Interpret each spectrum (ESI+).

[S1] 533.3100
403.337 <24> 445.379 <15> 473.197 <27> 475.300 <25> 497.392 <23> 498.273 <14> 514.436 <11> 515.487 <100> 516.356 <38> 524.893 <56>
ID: Ion formula probably C28H46NaO8+. A better scan would help confirm this. Elutes at 802 s.

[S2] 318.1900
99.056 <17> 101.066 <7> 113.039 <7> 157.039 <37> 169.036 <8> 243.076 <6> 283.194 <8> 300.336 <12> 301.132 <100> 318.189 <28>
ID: The ion is C15H28NO6+. A better scan would help confirm this. Some main peaks are unassigned, so the spectrum may be mixed. Elutes at 752 s.

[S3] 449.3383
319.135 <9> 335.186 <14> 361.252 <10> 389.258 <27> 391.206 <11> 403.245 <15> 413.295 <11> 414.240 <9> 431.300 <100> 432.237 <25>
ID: Ion formula probably C26H45N2O4+. A better scan would help confirm this. Elutes at 728 s.

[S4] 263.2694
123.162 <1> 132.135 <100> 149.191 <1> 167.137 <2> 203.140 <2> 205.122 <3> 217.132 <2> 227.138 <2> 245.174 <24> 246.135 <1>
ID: Ion formula probably C14H35N2O2+. A better scan would help confirm this. Some main peaks are unassigned, so the spectrum may be mixed. Elutes at 759 s.

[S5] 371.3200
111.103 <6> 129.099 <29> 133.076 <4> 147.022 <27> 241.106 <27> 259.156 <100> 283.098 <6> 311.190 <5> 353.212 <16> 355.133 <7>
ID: Reads as siloxane background ion. A better scan would help confirm this. Confidence 0.93. Elutes at 721 s.

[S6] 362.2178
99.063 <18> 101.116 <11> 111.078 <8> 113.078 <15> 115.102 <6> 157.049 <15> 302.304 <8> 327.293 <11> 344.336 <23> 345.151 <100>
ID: The ion is C17H32NO7+. A better scan would help confirm this. Elutes at 805 s.

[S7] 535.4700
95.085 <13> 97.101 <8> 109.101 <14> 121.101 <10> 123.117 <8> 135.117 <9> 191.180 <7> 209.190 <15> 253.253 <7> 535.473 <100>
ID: Assigned ions: 209.190 C14H25O+, 109.101 C8H13+. Ion formula probably C34H63O4+. Elutes at 818 s.

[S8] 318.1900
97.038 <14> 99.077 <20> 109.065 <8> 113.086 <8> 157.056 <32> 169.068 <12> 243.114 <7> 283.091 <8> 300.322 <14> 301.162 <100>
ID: The ion is C15H28NO6+. A better scan would help confirm this. Elutes at 845 s.

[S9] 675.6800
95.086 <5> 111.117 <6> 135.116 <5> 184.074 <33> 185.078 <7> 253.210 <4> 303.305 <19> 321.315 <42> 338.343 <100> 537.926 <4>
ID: The ion at 338.343 would be the monomer if this is a proton-bound dimer. By mass alone: 135.116 C10H15+, 111.117 C8H15+. Formula: undetermined. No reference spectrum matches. Elutes at 841 s.

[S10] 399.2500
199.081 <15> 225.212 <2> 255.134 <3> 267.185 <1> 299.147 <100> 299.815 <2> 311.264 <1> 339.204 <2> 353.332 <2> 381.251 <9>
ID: The ion is C18H40O7P+. A better scan would help confirm this. Some main peaks are unassigned, so the spectrum may be mixed. Elutes at 795 s.

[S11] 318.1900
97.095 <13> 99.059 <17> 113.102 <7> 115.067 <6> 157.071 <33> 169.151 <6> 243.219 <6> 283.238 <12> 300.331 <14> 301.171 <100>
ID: The ion is C15H28NO6+. A better scan would help confirm this. Some main peaks are unassigned, so the spectrum may be mixed. Elutes at 774 s.

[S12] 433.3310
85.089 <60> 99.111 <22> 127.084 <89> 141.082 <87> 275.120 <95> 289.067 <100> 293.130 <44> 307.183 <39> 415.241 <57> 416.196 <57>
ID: Ion formula probably C27H45O4+. A better scan would help confirm this. Some main peaks are unassigned, so the spectrum may be mixed. Elutes at 861 s.

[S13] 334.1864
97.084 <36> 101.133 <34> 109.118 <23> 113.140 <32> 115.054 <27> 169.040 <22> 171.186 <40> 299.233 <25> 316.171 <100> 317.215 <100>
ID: By mass alone: 171.186 C10H23N2+, 115.054 C9H7+, 101.133 C7H17+. Formula: undetermined. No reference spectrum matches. Elutes at 784 s.

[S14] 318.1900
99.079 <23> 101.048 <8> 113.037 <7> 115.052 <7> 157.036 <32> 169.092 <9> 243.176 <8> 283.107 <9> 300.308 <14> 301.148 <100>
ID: The ion is C15H28NO6+. A better scan would help confirm this. Elutes at 732 s.

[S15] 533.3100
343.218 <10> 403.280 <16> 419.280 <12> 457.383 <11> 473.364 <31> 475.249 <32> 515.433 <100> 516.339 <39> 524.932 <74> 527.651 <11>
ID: Ion formula probably C28H46NaO8+. A better scan would help confirm this. Elutes at 778 s.

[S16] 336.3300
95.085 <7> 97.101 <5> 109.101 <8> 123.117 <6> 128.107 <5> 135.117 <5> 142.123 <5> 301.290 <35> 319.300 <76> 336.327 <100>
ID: By mass alone: 123.117 C9H15+, 109.101 C8H13+, 95.085 C7H11+. Formula: undetermined. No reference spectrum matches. Elutes at 725 s.

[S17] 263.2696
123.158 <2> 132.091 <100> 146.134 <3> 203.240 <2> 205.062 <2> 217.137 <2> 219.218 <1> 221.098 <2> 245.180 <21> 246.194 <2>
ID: Ion formula probably C14H35N2O2+. A better scan would help confirm this. Some main peaks are unassigned, so the spectrum may be mixed. Elutes at 831 s.

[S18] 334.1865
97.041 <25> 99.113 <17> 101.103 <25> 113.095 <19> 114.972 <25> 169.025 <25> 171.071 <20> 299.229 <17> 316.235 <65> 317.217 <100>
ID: Formula: undetermined. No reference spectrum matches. Elutes at 860 s.

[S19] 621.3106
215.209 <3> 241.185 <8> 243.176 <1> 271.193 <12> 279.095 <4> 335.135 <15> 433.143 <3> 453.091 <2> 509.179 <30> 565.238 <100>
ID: The ion is C33H51O7P2+. A better scan would help confirm this. Some main peaks are unassigned, so the spectrum may be mixed. Elutes at 744 s.

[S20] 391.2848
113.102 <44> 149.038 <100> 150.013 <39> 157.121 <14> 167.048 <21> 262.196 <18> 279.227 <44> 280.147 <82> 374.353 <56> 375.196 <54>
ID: Ion formula probably C24H39O4+. A better scan would help confirm this. Some main peaks are unassigned, so the spectrum may be mixed. Elutes at 789 s.

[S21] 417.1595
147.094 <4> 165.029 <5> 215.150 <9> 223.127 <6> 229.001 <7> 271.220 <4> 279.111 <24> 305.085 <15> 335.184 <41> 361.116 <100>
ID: Ion formula probably C19H31O6P2+. A better scan would help confirm this. Elutes at 769 s.

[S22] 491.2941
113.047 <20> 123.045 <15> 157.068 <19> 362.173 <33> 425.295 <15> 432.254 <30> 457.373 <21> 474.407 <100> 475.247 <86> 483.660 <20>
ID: By mass alone: 123.045 C7H7O2+. Formula: undetermined. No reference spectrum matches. Elutes at 766 s.

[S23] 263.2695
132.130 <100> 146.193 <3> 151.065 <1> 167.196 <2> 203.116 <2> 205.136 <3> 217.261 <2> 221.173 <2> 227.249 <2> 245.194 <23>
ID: Ion formula probably C14H35N2O2+. A better scan would help confirm this. Some main peaks are unassigned, so the spectrum may be mixed. Elutes at 800 s.

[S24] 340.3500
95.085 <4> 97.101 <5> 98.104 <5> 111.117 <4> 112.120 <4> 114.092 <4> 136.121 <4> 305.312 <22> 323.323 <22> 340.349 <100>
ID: Neutral losses: NH3 to 323.323, H2O + NH3 to 305.312. By mass alone: 111.117 C8H15+, 97.101 C7H13+, 95.085 C7H11+. Formula: undetermined. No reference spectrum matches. Elutes at 842 s.

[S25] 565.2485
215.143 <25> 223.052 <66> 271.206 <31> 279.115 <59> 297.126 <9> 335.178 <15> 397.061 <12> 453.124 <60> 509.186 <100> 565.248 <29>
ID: Neutral losses: C4H8 to 509.186. Fragment formulas: 509.186 C25H35O7P2+, 453.124 C21H27O7P2+, 279.115 C15H20O3P+, 223.052 C11H12O3P+. Ion formula probably C29H43O7P2+. Confidence 0.58. Elutes at 737 s.

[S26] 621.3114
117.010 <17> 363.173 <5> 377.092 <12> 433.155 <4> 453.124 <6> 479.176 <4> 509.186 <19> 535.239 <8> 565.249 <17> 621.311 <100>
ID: Neutral losses: C4H8 to 565.249. Ion C33H51O7P2+, likely [M+H]+ of C33H50O7P2; structure open. A better scan would help confirm this. Confidence 0.86. Elutes at 785 s.
Possible structures for C33H50O7P2 [M+H]+ (probability): CC(C)(C)c1ccc(OP2OCC3(CO2)COP(=O)(Oc2ccc(C(C)(C)C)cc2C(C)(C)C)OC3)c(C(C)(C)C)c1 (29%); CC(C)(C)c1ccc(OP2(=O)OCC3(CO2)COP(=O)(c2ccc(C(C)(C)C)cc2C(C)(C)C)OC3)c(C(C)(C)C)c1 (in silico) (3%); not listed (68%)

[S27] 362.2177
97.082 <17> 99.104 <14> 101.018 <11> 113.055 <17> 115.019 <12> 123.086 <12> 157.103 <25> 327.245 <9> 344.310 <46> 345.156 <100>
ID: Ion formula probably C17H32NO7+. A better scan would help confirm this. Elutes at 761 s.

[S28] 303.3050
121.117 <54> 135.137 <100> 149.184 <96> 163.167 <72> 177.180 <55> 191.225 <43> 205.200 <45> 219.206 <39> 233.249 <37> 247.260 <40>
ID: The ion is C22H39+. A better scan would help confirm this. Elutes at 842 s.

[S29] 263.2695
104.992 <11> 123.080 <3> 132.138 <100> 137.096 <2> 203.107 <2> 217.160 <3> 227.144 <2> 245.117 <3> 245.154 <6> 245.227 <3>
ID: Ion formula probably C14H35N2O2+. Confidence 0.74. Elutes at 862 s.

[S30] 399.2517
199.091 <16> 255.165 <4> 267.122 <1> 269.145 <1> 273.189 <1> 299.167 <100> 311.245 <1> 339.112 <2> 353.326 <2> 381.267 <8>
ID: Ion formula probably C18H40O7P+. A better scan would help confirm this. Some main peaks are unassigned, so the spectrum may be mixed. Elutes at 822 s.

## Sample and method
Species: Homo sapiens
MS platform: LTQ Velos ETD
Material: blood plasma
Clinical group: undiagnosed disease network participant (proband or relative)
Method: LC-MS/MS lipidomics positive mode
Data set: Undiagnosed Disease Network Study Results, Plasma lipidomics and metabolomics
